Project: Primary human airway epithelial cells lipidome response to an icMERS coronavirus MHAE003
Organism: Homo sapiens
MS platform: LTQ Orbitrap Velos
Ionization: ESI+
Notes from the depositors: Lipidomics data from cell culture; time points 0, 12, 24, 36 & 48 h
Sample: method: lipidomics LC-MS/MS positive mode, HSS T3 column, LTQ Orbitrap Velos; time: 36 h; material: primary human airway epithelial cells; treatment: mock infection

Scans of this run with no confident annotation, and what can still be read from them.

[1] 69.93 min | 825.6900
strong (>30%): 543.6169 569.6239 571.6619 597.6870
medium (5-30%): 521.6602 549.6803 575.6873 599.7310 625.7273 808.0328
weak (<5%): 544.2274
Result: The ion is C51H94NaO6+. This scan alone may not settle the call.

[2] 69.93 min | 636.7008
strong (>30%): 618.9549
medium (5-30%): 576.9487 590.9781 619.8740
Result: Ion formula probably C43H90NO+.

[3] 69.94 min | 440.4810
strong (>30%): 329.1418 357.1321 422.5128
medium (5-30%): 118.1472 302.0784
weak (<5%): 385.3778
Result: Ion formula probably C29H62NO+. This scan alone may not settle the call. Some main peaks are unassigned, so the spectrum may be mixed.

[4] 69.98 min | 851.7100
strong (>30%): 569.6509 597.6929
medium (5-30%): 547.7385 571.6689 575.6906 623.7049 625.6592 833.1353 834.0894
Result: The ion is C53H96NaO6+. This scan alone may not settle the call.

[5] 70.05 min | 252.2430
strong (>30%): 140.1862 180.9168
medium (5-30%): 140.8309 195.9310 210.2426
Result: The ion is C15H30N3+. This scan alone may not settle the call. Some main peaks are unassigned, so the spectrum may be mixed.

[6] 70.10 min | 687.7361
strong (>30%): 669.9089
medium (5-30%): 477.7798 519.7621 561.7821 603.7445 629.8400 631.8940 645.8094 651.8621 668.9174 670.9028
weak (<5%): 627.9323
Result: Reads as inorganic or metal-containing ion. Confidence 0.65.

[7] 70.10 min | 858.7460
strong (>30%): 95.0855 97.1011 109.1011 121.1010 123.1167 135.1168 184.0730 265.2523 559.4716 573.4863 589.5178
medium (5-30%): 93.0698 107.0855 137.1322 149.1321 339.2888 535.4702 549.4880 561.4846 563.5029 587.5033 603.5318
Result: Fragments with one fitting formula: 149.1321 C11H17+, 137.1322 C10H17+, 135.1168 C10H15+, 123.1167 C9H15+, 121.1010 C9H13+, 109.1011 C8H13+, 107.0855 C8H11+, 97.1011 C7H13+, 95.0855 C7H11+, 93.0698 C7H9+.

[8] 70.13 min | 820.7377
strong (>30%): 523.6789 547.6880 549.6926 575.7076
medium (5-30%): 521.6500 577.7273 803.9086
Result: The ion is C51H98NO6+. This scan alone may not settle the call.

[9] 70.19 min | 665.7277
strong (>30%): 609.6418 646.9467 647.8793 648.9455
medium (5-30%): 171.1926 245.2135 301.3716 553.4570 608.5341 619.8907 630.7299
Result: Reads as inorganic or metal-containing ion. Confidence 0.65.

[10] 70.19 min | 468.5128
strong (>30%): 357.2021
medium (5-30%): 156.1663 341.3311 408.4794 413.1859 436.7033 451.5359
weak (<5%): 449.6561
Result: The ion is C31H66NO+. This scan alone may not settle the call.

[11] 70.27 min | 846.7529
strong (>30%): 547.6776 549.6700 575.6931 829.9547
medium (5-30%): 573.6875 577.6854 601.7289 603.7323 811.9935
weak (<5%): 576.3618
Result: The ion is C53H100NO6+. This scan alone may not settle the call.

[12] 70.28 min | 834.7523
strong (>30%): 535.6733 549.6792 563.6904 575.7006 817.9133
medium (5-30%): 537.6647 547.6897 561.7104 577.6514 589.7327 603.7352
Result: Ion formula probably C52H100NO6+.

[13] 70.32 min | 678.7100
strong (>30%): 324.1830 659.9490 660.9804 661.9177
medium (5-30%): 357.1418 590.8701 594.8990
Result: Reads as inorganic or metal-containing ion. Confidence 0.65.

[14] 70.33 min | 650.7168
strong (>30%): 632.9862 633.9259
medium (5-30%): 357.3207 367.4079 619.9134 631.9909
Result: Reads as inorganic or metal-containing ion. Confidence 0.65.

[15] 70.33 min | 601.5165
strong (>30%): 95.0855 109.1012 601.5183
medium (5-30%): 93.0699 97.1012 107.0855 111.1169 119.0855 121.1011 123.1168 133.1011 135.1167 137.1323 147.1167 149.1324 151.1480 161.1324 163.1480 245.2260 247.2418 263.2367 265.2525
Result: Ion C39H69O4+, likely [M+H-H2O]+ of C39H70O5; structure open. Confidence 0.85.
Assigned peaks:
- 601.5183 = precursor
- 265.2525 = C18H33O+
- 263.2367 = C18H31O+
- 247.2418 = C18H31+
- 245.2260 = C18H29+
- 163.1480 = C12H19+
- 161.1324 = C12H17+
- 151.1480 = C11H19+
- 149.1324 = C11H17+
- 147.1167 = C11H15+
- 137.1323 = C10H17+
- 135.1167 = C10H15+
- 133.1011 = C10H13+
- 123.1168 = C9H15+
- 121.1011 = C9H13+
- 119.0855 = C9H11+
- 111.1169 = C8H15+
- 109.1012 = C8H13+
- 107.0855 = C8H11+
- 97.1012 = C7H13+
- 95.0855 = C7H11+
- 93.0699 = C7H9+
